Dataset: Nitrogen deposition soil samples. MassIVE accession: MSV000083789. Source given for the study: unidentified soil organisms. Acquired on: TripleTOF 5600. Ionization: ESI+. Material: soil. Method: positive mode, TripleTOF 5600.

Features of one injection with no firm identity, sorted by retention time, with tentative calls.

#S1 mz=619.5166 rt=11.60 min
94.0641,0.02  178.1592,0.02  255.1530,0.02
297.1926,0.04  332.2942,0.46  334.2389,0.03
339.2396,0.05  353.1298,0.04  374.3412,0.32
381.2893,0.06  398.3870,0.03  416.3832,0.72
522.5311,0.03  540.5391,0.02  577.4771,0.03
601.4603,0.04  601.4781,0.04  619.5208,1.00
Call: Likely formula C41H66N2O2 ([M+H]+, ion C41H67N2O2+). Likely class: Benzene and substituted derivatives.
Chance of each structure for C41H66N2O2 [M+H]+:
CCCCCCCCCCCCCCCC(=O)N(C(=O)Nc1c(C(C)C)cccc1C(C)C)c1c(C(C)C)cccc1C(C)C (in silico) 0.16
not listed 0.84
Annotated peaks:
332.2942 = C22H38NO+
374.3412 = C25H44NO+
381.2893 = C25H37N2O+
577.4771 = C38H61N2O2+ loss of C3H6
619.5208 = C41H67N2O2+ precursor

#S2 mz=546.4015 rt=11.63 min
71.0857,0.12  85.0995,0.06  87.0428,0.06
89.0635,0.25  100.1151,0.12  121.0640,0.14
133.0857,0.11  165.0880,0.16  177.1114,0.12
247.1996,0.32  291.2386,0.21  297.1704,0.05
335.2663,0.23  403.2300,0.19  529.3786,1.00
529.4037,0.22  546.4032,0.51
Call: Best ion formula, uncertain: C29H56NO8+.
Annotated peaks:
71.0857 = C5H11+
87.0428 = C4H7O2+
121.0640 = C8H9O+
297.1704 = C16H25O5+
403.2300 = C20H35O8+
529.3786 = C29H53O8+ loss of NH3
546.4032 = C29H56NO8+ precursor

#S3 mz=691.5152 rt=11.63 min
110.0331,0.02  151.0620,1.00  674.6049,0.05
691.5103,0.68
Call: Candidate ion formulas, none certain: C41H71O8+ (71% of fragment height).

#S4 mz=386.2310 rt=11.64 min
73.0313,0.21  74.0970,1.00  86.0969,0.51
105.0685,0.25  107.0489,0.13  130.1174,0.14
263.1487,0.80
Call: By mass alone: 86.0969 C5H12N+, 74.0970 C4H12N+.

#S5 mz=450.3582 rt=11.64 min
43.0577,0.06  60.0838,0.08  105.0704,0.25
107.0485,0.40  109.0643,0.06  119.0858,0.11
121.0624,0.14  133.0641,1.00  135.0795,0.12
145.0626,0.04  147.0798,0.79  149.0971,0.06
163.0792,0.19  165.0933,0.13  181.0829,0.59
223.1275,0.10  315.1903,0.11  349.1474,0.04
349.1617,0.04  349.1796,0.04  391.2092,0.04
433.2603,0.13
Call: Best ion formula, uncertain: C27H48NO4+.
Annotated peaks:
105.0704 = C8H9+
107.0485 = C7H7O+
109.0643 = C7H9O+
119.0858 = C9H11+
133.0641 = C9H9O+
135.0795 = C9H11O+
147.0798 = C10H11O+
149.0971 = C10H13O+

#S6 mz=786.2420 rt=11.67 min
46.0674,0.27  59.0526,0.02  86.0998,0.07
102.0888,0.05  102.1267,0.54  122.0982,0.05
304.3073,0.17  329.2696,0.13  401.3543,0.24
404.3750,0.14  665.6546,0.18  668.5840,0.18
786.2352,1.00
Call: By mass alone: 122.0982 C8H12N+, 102.1267 C6H16N+.

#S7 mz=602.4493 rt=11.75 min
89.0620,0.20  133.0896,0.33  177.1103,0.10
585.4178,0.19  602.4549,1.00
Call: Best ion formula, uncertain: C29H64NO11+.
Annotated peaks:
585.4178 = C29H61O11+ loss of NH3
602.4549 = C29H64NO11+ precursor

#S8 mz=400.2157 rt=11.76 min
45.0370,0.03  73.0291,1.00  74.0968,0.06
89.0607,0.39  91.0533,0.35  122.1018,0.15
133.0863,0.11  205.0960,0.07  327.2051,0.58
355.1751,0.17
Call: Best ion formula, uncertain: C16H34NO10+.
Chance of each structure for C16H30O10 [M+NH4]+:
O=C(O)CCOCCOCCOCCOCCOCCOCCC(=O)O 0.38
O=COCCOCCOCCOCCOCCOCCOCCOC=O (in silico) 0.03
not listed 0.59
Annotated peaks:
73.0291 = C3H5O2+
89.0607 = C4H9O2+
91.0533 = C7H7+
133.0863 = C6H13O3+
327.2051 = C14H31O8+ loss of C2H3NO2

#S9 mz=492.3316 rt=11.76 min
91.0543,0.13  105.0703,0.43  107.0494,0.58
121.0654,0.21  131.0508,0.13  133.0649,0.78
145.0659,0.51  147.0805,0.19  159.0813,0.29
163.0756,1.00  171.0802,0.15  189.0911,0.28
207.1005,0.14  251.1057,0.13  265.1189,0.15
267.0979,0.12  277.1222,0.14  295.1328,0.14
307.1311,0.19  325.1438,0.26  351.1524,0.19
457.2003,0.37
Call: By mass alone: 105.0703 C8H9+.

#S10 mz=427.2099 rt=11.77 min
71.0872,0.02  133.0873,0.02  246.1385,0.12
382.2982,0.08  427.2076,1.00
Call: Best ion formula, uncertain: C23H32NaO6+. Another ion of the same compound would help confirm this.
Annotated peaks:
71.0872 = C5H11+
427.2076 = C23H32NaO6+ precursor

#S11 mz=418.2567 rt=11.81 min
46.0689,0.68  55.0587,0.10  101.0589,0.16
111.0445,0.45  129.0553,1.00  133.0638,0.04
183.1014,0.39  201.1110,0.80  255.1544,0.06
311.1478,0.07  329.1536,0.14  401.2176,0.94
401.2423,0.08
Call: Candidate ion formulas, none certain: C24H36NO5+ (68% of fragment height).

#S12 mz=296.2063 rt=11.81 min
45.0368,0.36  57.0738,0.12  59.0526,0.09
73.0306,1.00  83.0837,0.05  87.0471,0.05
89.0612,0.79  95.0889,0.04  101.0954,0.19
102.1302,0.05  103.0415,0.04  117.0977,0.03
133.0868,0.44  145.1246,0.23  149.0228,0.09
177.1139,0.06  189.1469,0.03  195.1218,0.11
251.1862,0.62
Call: Neutral losses: CH3NO to 251.1862. By mass alone: 89.0612 C4H9O2+.

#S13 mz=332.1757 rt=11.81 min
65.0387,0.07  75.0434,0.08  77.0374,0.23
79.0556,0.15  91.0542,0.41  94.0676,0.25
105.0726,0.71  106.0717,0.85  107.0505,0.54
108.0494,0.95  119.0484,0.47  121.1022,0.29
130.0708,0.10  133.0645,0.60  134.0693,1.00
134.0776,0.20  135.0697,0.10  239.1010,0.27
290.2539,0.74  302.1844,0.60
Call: By mass alone: 121.1022 C9H13+, 79.0556 C6H7+, 75.0434 C3H7O2+, 65.0387 C5H5+.

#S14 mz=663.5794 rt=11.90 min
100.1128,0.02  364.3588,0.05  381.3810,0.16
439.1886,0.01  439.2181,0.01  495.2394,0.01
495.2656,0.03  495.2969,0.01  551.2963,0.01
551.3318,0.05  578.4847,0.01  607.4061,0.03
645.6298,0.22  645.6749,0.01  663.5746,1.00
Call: Best ion formula, uncertain: C42H76N2NaO2+. Another ion of the same compound would help confirm this.

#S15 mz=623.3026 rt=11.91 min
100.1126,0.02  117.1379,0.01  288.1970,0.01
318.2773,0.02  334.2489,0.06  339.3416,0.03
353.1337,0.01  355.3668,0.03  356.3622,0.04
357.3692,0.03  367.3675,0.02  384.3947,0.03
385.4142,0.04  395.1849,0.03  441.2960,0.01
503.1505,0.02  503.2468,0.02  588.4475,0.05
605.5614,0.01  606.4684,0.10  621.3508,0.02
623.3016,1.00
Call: By mass alone: 117.1379 C6H17N2+, 100.1126 C6H14N+.
